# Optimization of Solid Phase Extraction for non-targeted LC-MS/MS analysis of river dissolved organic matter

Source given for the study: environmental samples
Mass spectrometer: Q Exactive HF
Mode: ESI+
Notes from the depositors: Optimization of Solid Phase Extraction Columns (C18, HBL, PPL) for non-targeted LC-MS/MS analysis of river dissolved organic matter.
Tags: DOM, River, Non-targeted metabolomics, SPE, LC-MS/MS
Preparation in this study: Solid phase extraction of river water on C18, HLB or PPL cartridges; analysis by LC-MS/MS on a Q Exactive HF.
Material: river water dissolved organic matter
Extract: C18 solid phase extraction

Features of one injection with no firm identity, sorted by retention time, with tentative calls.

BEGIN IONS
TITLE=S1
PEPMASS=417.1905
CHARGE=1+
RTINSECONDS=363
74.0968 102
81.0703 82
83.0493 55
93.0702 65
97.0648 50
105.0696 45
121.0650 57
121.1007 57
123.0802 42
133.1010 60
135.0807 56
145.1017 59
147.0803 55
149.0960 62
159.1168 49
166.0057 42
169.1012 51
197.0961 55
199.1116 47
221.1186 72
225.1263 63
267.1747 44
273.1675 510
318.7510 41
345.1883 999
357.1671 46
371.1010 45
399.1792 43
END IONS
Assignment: By mass alone: 169.1012 C13H13+, 149.0960 C10H13O+, 147.0803 C10H11O+, 145.1017 C11H13+, 135.0807 C9H11O+, 133.1010 C10H13+, 121.0650 C8H9O+, 97.0648 C6H9O+, 93.0702 C7H9+, 83.0493 C5H7O+, 81.0703 C6H9+, 74.0968 C4H12N+.

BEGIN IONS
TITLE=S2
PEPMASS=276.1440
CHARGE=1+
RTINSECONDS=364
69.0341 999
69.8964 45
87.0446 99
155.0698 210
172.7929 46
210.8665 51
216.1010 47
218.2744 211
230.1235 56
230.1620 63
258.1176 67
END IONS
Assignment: The ion is C12H22NO6+. This scan alone may not settle the call. Estimated probability 0.97.
Peak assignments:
- 155.0698 C8H11O3+
- 87.0446 C4H7O2+
- 69.0341 C4H5O+

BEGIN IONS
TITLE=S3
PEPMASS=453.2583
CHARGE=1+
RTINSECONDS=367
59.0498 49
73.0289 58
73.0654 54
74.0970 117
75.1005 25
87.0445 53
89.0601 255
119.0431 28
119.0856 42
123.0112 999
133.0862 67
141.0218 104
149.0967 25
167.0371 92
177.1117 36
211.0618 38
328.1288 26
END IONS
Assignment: By mass alone: 133.0862 C6H13O3+, 89.0601 C4H9O2+, 87.0445 C4H7O2+.

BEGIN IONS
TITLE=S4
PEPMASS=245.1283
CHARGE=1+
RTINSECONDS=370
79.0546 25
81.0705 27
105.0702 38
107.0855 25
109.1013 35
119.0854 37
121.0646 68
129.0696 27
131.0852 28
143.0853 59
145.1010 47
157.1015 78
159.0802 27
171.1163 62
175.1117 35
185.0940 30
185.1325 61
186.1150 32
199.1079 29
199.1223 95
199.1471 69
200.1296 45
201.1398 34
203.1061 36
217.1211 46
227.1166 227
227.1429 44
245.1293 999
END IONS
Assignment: Ion formula probably C14H17N2O2+. Estimated probability 0.78.
Peak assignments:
- 245.1293 C14H17N2O2+ precursor
- 203.1061 C13H15O2+ (loss of CH2N2)
- 199.1223 C13H15N2+ (loss of CH2O2)
- 186.1150 C12H14N2+•
- 175.1117 C12H15O+ (loss of C2H2N2O)
- 171.1163 C13H15+ (loss of CH2N2O2)
- 159.0802 C11H11O+ (loss of C3H6N2O)
- 157.1015 C12H13+ (loss of C2H4N2O2)
- 145.1010 C11H13+
- 143.0853 C11H11+
- 131.0852 C10H11+
- 129.0696 C10H9+
- 121.0646 C8H9O+
- 119.0854 C9H11+
- 109.1013 C8H13+
- 107.0855 C8H11+
- 105.0702 C8H9+
- 81.0705 C6H9+
- 79.0546 C6H7+

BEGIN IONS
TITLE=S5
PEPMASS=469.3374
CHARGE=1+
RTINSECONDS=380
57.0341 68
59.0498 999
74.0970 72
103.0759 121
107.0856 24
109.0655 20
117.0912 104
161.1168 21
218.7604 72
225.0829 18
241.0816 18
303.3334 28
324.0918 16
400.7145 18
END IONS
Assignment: Ion formula probably C23H49O9+. Another ion of the same compound would help confirm this. Estimated probability 0.75.
Peak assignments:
- 117.0912 C6H13O2+
- 103.0759 C5H11O2+
- 59.0498 C3H7O+
- 57.0341 C3H5O+

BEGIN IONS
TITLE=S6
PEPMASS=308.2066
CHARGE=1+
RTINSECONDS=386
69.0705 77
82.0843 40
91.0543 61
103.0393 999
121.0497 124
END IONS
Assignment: Ion formula probably C14H30NO6+. Estimated probability 0.68.
Structure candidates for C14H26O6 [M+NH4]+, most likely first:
- CC(C)(C)OC(=O)COCCOCC(=O)OC(C)(C)C 0.13
- none of these 0.87
Peak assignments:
- 121.0497 C4H9O4+
- 103.0393 C4H7O3+
- 91.0543 C7H7+
- 69.0705 C5H9+

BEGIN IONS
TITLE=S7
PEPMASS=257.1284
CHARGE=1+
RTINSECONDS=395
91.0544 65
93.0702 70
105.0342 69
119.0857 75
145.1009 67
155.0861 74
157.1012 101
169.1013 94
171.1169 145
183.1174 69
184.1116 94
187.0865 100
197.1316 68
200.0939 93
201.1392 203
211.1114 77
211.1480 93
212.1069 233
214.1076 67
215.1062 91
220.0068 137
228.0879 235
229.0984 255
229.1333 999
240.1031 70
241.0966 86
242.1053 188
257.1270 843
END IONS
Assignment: Ranked ion formulas (unconfirmed): C15H17N2O2+, score 0.89. If right, neutral C15H16N2O2, [M+H]+. If C15H17N2O2+: assigned ions: 241.0966 C14H13N2O2+, 229.1333 C14H17N2O+, 215.1062 C14H15O2+, 212.1069 C14H14NO+, 201.1392 C13H17N2+, 187.0865 C11H11N2O+, 184.1116 C13H14N+, 183.1174 C14H15+, 171.1169 C13H15+, 169.1013 C13H13+, 157.1012 C12H13+, 155.0861 C12H11+, 145.1009 C11H13+, 119.0857 C9H11+, 105.0342 C7H5O+, 93.0702 C7H9+, 91.0544 C7H7+. Neutral losses: CO to 229.1333, C2H4 to 229.0984, CH3NO to 212.1069.

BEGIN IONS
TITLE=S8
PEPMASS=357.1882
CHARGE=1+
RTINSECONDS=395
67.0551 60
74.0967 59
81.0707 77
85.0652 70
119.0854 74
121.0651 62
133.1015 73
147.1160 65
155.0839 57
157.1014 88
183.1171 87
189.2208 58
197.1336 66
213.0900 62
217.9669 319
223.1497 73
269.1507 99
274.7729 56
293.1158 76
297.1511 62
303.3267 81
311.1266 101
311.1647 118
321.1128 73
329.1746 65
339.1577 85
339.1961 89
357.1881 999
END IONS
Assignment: Ion formula probably C16H30NaO7+. Another ion of the same compound would help confirm this.
